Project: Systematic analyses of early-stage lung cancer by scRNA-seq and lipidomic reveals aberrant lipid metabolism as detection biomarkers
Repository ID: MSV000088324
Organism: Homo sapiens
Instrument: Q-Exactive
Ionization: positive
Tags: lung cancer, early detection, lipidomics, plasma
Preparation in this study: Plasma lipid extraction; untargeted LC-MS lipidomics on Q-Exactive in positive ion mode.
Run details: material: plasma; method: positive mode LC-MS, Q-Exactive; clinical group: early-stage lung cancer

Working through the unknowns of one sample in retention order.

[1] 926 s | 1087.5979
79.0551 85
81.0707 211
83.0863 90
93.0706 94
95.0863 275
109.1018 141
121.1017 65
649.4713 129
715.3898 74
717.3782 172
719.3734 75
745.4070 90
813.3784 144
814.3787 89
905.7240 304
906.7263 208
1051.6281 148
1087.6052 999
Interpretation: Precursor loses HCl to 1051.6281. Fragments with one fitting formula: 121.1017 C9H13+, 109.1018 C8H13+, 95.0863 C7H11+, 93.0706 C7H9+, 83.0863 C6H11+, 81.0707 C6H9+, 79.0551 C6H7+.

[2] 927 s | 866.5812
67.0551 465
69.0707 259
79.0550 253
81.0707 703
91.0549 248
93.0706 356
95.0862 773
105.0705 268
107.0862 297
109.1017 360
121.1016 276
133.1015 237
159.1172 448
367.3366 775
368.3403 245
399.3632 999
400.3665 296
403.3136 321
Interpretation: Fragments with one fitting formula: 159.1172 C12H15+, 133.1015 C10H13+, 121.1016 C9H13+, 109.1017 C8H13+, 107.0862 C8H11+, 105.0705 C8H9+, 95.0862 C7H11+, 93.0706 C7H9+, 91.0549 C7H7+, 81.0707 C6H9+, 79.0550 C6H7+, 69.0707 C5H9+, 67.0551 C5H7+. Possible markers: 91.0549 (benzyl or tropylium).

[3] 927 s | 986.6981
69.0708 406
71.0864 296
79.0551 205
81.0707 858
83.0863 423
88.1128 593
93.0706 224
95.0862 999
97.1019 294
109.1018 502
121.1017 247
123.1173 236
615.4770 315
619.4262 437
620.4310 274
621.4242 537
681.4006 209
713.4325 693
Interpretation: Fragments with one fitting formula: 123.1173 C9H15+, 121.1017 C9H13+, 109.1018 C8H13+, 97.1019 C7H13+, 95.0862 C7H11+, 93.0706 C7H9+, 88.1128 C5H14N+, 83.0863 C6H11+, 81.0707 C6H9+, 79.0551 C6H7+, 71.0864 C5H11+, 69.0708 C5H9+.

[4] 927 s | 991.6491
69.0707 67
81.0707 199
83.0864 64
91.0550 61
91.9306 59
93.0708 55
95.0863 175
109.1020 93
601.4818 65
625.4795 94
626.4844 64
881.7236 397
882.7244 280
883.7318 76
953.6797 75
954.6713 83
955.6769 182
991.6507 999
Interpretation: Precursor loses HCl to 955.6769. Fragments with one fitting formula: 109.1020 C8H13+, 95.0863 C7H11+, 93.0708 C7H9+, 91.0550 C7H7+, 83.0864 C6H11+, 81.0707 C6H9+, 69.0707 C5H9+. Possible markers: 91.0550 (benzyl or tropylium).

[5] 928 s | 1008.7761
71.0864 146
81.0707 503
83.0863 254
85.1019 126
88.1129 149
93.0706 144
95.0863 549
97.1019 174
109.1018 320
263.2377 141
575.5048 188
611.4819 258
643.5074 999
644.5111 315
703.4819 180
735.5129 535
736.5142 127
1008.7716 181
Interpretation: Fragments with one fitting formula: 109.1018 C8H13+, 97.1019 C7H13+, 95.0863 C7H11+, 93.0706 C7H9+, 88.1129 C5H14N+, 85.1019 C6H13+, 83.0863 C6H11+, 81.0707 C6H9+, 71.0864 C5H11+.

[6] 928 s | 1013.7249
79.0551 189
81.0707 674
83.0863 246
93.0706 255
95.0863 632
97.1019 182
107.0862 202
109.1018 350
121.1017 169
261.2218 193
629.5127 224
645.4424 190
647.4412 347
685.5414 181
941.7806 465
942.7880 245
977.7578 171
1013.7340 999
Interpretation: Fragments with one fitting formula: 121.1017 C9H13+, 109.1018 C8H13+, 107.0862 C8H11+, 97.1019 C7H13+, 95.0863 C7H11+, 93.0706 C7H9+, 83.0863 C6H11+, 81.0707 C6H9+, 79.0551 C6H7+.

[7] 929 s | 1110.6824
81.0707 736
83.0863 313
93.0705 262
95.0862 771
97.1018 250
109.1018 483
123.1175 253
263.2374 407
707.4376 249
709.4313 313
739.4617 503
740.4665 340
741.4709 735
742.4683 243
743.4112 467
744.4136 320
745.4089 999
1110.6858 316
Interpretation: Fragments with one fitting formula: 123.1175 C9H15+, 109.1018 C8H13+, 97.1018 C7H13+, 95.0862 C7H11+, 93.0705 C7H9+, 83.0863 C6H11+, 81.0707 C6H9+.

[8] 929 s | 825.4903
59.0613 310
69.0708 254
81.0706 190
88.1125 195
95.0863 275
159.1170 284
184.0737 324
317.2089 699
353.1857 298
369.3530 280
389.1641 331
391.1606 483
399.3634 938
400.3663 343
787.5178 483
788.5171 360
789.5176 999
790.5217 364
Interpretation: Precursor loses HCl to 789.5176. Fragments with one fitting formula: 95.0863 C7H11+, 88.1125 C5H14N+, 81.0706 C6H9+, 69.0708 C5H9+, 59.0613 C2H7N2+.

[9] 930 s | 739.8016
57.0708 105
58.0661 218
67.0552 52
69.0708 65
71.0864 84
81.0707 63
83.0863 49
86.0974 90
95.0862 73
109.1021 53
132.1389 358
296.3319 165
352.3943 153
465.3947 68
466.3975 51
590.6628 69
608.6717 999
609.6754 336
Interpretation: Fragments with one fitting formula: 132.1389 C7H18NO+, 109.1021 C8H13+, 95.0862 C7H11+, 86.0974 C5H12N+, 81.0707 C6H9+, 71.0864 C5H11+, 69.0708 C5H9+, 67.0552 C5H7+, 58.0661 C3H8N+, 57.0708 C4H9+.

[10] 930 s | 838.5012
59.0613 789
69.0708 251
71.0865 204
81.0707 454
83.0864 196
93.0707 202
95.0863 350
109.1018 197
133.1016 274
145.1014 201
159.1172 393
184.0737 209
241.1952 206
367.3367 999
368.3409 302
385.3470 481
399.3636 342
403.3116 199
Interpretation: Fragments with one fitting formula: 159.1172 C12H15+, 145.1014 C11H13+, 133.1016 C10H13+, 109.1018 C8H13+, 95.0863 C7H11+, 93.0707 C7H9+, 83.0864 C6H11+, 81.0707 C6H9+, 71.0865 C5H11+, 69.0708 C5H9+, 59.0613 C2H7N2+.

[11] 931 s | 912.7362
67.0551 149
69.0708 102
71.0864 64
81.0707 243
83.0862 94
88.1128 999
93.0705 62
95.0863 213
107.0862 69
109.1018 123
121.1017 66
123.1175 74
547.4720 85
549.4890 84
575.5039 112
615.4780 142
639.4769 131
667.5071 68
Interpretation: Fragments with one fitting formula: 123.1175 C9H15+, 121.1017 C9H13+, 109.1018 C8H13+, 107.0862 C8H11+, 95.0863 C7H11+, 93.0705 C7H9+, 88.1128 C5H14N+, 83.0862 C6H11+, 81.0707 C6H9+, 71.0864 C5H11+, 69.0708 C5H9+, 67.0551 C5H7+.

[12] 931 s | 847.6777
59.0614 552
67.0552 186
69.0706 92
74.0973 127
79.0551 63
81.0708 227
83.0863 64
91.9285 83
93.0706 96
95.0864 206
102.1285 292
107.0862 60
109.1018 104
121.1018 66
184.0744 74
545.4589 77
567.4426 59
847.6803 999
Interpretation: Ion formula probably C53H92NaO6+.
Fragment ions: m/z 67.0552 C5H7+; m/z 69.0706 C5H9+; m/z 79.0551 C6H7+; m/z 81.0708 C6H9+; m/z 83.0863 C6H11+; m/z 93.0706 C7H9+; m/z 95.0864 C7H11+; m/z 107.0862 C8H11+; m/z 109.1018 C8H13+; m/z 121.1018 C9H13+; m/z 184.0744 C9H12O4+•; m/z 847.6803 precursor

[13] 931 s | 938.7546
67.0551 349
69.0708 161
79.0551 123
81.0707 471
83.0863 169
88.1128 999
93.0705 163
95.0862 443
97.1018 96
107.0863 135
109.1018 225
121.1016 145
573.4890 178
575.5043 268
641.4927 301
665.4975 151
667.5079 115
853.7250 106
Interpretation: Fragments with one fitting formula: 121.1016 C9H13+, 109.1018 C8H13+, 107.0863 C8H11+, 97.1018 C7H13+, 95.0862 C7H11+, 93.0705 C7H9+, 88.1128 C5H14N+, 83.0863 C6H11+, 81.0707 C6H9+, 79.0551 C6H7+, 69.0708 C5H9+, 67.0551 C5H7+.

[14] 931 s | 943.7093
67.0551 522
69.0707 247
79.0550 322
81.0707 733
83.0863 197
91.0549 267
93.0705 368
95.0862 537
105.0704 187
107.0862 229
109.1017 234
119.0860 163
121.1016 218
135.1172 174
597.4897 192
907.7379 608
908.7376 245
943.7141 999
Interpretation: Precursor loses HCl to 907.7379. Fragments with one fitting formula: 135.1172 C10H15+, 121.1016 C9H13+, 119.0860 C9H11+, 109.1017 C8H13+, 107.0862 C8H11+, 105.0704 C8H9+, 95.0862 C7H11+, 93.0705 C7H9+, 91.0549 C7H7+, 83.0863 C6H11+, 81.0707 C6H9+, 79.0550 C6H7+, 69.0707 C5H9+, 67.0551 C5H7+. Possible markers: 91.0549 (benzyl or tropylium).

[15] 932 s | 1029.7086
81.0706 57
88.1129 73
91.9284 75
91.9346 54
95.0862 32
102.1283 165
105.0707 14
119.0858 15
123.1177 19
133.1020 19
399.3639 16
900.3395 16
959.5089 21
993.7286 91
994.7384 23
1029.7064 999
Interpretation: Fragments with one fitting formula: 133.1020 C10H13+, 123.1177 C9H15+, 119.0858 C9H11+, 105.0707 C8H9+, 102.1283 C6H16N+, 95.0862 C7H11+, 88.1129 C5H14N+, 81.0706 C6H9+.

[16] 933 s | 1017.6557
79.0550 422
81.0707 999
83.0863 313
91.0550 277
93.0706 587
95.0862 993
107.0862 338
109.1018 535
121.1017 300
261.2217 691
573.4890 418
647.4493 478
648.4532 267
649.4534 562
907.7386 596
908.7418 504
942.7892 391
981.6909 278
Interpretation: Fragments with one fitting formula: 121.1017 C9H13+, 109.1018 C8H13+, 107.0862 C8H11+, 95.0862 C7H11+, 93.0706 C7H9+, 91.0550 C7H7+, 83.0863 C6H11+, 81.0707 C6H9+, 79.0550 C6H7+. Possible markers: 91.0550 (benzyl or tropylium).

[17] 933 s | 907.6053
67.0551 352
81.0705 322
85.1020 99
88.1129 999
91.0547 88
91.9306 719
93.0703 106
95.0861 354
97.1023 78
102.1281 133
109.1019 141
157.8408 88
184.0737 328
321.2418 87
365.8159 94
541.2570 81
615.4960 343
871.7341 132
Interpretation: Fragments with one fitting formula: 109.1019 C8H13+, 102.1281 C6H16N+, 97.1023 C7H13+, 95.0861 C7H11+, 93.0703 C7H9+, 91.0547 C7H7+, 88.1129 C5H14N+, 85.1020 C6H13+, 81.0705 C6H9+, 67.0551 C5H7+.

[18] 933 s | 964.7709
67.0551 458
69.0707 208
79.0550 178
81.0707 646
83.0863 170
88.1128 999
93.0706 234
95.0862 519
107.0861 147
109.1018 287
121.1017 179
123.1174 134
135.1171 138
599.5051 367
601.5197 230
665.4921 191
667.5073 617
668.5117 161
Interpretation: Fragments with one fitting formula: 135.1171 C10H15+, 123.1174 C9H15+, 121.1017 C9H13+, 109.1018 C8H13+, 107.0861 C8H11+, 95.0862 C7H11+, 93.0706 C7H9+, 88.1128 C5H14N+, 83.0863 C6H11+, 81.0707 C6H9+, 79.0550 C6H7+, 69.0707 C5H9+, 67.0551 C5H7+.

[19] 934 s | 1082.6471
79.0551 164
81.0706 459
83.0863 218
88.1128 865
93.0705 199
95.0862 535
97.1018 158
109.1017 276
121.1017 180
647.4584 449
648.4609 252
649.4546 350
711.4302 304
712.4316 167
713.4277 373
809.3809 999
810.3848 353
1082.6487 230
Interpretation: Fragments with one fitting formula: 121.1017 C9H13+, 109.1017 C8H13+, 97.1018 C7H13+, 95.0862 C7H11+, 93.0705 C7H9+, 88.1128 C5H14N+, 83.0863 C6H11+, 81.0706 C6H9+, 79.0551 C6H7+.

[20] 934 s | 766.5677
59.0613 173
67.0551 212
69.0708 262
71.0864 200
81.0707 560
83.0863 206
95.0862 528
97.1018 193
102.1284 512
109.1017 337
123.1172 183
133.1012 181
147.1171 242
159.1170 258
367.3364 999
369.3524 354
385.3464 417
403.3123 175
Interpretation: Fragments with one fitting formula: 147.1171 C11H15+, 123.1172 C9H15+, 109.1017 C8H13+, 102.1284 C6H16N+, 97.1018 C7H13+, 95.0862 C7H11+, 83.0863 C6H11+, 81.0707 C6H9+, 71.0864 C5H11+, 69.0708 C5H9+, 67.0551 C5H7+, 59.0613 C2H7N2+.

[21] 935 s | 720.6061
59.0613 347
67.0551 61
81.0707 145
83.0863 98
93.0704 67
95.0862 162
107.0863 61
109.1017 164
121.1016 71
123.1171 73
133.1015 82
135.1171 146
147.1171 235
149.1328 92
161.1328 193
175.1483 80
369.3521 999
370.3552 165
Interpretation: Fragments with one fitting formula: 161.1328 C12H17+, 149.1328 C11H17+, 147.1171 C11H15+, 135.1171 C10H15+, 133.1015 C10H13+, 123.1171 C9H15+, 121.1016 C9H13+, 109.1017 C8H13+, 107.0863 C8H11+, 95.0862 C7H11+, 93.0704 C7H9+, 83.0863 C6H11+, 81.0707 C6H9+, 67.0551 C5H7+, 59.0613 C2H7N2+.

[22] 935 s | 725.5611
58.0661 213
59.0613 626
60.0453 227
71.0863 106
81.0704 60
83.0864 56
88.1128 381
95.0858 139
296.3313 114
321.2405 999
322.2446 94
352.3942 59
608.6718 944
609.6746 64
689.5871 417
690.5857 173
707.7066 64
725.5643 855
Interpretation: Precursor loses HCl to 689.5871. Fragments with one fitting formula: 95.0858 C7H11+, 88.1128 C5H14N+, 83.0864 C6H11+, 81.0704 C6H9+, 71.0863 C5H11+, 60.0453 C2H6NO+, 59.0613 C2H7N2+, 58.0661 C3H8N+.

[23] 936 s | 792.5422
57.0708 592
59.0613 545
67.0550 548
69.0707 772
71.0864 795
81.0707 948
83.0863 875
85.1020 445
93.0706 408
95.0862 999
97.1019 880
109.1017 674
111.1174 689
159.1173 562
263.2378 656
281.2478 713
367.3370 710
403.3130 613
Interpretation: Fragments with one fitting formula: 159.1173 C12H15+, 111.1174 C8H15+, 109.1017 C8H13+, 97.1019 C7H13+, 95.0862 C7H11+, 93.0706 C7H9+, 85.1020 C6H13+, 83.0863 C6H11+, 81.0707 C6H9+, 71.0864 C5H11+, 69.0707 C5H9+, 67.0550 C5H7+, 59.0613 C2H7N2+, 57.0708 C4H9+.

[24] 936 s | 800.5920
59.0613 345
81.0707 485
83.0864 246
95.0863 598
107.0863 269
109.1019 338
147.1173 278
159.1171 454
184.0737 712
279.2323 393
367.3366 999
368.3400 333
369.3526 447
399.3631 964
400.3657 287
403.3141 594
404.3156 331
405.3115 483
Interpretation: Fragments with one fitting formula: 159.1171 C12H15+, 147.1173 C11H15+, 109.1019 C8H13+, 107.0863 C8H11+, 95.0863 C7H11+, 83.0864 C6H11+, 81.0707 C6H9+, 59.0613 C2H7N2+.

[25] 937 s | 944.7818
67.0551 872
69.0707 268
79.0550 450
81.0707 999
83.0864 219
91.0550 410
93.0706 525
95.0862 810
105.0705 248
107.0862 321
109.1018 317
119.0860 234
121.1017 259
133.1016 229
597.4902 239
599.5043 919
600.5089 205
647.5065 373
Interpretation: Fragments with one fitting formula: 133.1016 C10H13+, 121.1017 C9H13+, 119.0860 C9H11+, 109.1018 C8H13+, 107.0862 C8H11+, 105.0705 C8H9+, 95.0862 C7H11+, 93.0706 C7H9+, 91.0550 C7H7+, 83.0864 C6H11+, 81.0707 C6H9+, 79.0550 C6H7+, 69.0707 C5H9+, 67.0551 C5H7+. Possible markers: 91.0550 (benzyl or tropylium).
